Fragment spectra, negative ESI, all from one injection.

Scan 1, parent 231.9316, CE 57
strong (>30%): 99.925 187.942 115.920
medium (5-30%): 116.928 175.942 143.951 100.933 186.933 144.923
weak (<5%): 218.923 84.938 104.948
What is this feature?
Likely inorganic or metal-containing ion. Confidence 0.80. Observed at 2.5 min.

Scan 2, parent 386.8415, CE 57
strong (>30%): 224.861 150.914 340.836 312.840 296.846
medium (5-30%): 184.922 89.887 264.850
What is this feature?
Likely inorganic or metal-containing ion. Confidence 0.80. Observed at 2.4 min.

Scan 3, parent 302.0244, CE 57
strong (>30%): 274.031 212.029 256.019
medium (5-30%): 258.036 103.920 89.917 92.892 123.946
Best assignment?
Precursor loses CO to 274.031, CO2 to 258.036, CH2O2 to 256.019. Observed at 2.4 min.

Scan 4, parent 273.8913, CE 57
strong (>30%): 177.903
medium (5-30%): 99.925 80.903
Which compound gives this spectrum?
Likely inorganic or metal-containing ion. A better scan would help confirm this. Confidence 0.78. Observed at 2.5 min.

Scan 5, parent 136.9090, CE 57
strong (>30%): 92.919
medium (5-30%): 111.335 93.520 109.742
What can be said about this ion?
Likely inorganic or metal-containing ion. A better scan would help confirm this. Confidence 0.78. Observed at 2.4 min.

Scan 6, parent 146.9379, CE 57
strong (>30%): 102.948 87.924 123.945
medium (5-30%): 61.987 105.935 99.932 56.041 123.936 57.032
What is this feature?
Likely inorganic or metal-containing ion. Confidence 0.80. Observed at 2.5 min.

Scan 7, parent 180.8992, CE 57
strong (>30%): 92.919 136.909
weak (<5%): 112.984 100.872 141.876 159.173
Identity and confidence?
Likely inorganic or metal-containing ion. Confidence 0.80. Observed at 2.3 min.

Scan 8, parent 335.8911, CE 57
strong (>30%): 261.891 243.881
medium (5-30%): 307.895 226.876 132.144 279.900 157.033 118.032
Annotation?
Likely inorganic or metal-containing ion. Confidence 0.80. Observed at 2.5 min.

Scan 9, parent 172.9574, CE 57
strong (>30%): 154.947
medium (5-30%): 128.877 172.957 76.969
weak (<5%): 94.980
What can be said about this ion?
Likely inorganic or metal-containing ion. Confidence 0.80. Observed at 2.5 min.

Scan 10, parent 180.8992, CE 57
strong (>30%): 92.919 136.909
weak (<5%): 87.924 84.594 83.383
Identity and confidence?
Likely inorganic or metal-containing ion. Confidence 0.80. Observed at 2.4 min.

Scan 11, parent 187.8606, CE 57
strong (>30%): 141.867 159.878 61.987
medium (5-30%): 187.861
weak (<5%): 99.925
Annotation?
Likely inorganic or metal-containing ion. Confidence 0.80. Observed at 2.3 min.

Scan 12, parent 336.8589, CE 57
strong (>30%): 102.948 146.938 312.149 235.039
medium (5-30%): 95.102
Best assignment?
Likely inorganic or metal-containing ion. A better scan would help confirm this. Confidence 0.78. Observed at 2.4 min.

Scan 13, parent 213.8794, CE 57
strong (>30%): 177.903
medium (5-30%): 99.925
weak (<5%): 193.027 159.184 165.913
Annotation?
Likely inorganic or metal-containing ion. Confidence 0.65. Observed at 2.5 min.

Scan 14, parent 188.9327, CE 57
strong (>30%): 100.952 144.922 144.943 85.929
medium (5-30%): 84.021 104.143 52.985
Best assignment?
Likely inorganic or metal-containing ion. Confidence 0.80. Observed at 2.4 min.

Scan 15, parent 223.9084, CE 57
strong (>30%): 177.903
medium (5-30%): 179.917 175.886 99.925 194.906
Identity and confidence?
Likely inorganic or metal-containing ion. Confidence 0.80. Observed at 2.5 min.

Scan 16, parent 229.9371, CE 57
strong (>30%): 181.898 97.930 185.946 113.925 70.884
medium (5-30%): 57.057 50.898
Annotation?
Likely inorganic or metal-containing ion. Confidence 0.65. Observed at 2.5 min.

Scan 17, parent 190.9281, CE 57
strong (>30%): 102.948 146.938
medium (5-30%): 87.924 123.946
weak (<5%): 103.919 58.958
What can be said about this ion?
Likely inorganic or metal-containing ion. Confidence 0.80. Observed at 2.4 min.

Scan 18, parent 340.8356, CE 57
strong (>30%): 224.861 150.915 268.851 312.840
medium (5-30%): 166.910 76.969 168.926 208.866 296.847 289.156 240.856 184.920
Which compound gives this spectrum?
Likely inorganic or metal-containing ion. Confidence 0.80. Observed at 2.4 min.

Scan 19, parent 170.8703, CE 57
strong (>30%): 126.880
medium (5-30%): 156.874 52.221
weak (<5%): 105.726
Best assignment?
Likely inorganic or metal-containing ion. A better scan would help confirm this. Confidence 0.78. Observed at 2.4 min.

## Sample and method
Acquired on: Thermo Q Exactive HF hybrid Orbitrap
Sample metadata: run type: blank
Project: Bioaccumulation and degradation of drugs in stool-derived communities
